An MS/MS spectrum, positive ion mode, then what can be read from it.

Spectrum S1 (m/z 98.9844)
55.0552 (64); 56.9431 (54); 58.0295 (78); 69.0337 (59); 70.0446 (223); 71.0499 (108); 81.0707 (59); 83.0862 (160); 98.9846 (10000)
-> Tentative composition C2H4KO2+. Possibly formed in the source. Retention time: 10.7 min. CE 30.

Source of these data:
Sample origin: Homo sapiens
Acquired on: Agilent 6545 QTOF
Preparation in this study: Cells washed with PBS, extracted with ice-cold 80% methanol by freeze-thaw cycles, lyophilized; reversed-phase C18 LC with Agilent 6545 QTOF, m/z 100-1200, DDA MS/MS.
Strain: MDA-MB-231
Material: breast cancer cells
Extract: 80% methanol
Genotype: KDM2B knockdown (shKDM2B)
Run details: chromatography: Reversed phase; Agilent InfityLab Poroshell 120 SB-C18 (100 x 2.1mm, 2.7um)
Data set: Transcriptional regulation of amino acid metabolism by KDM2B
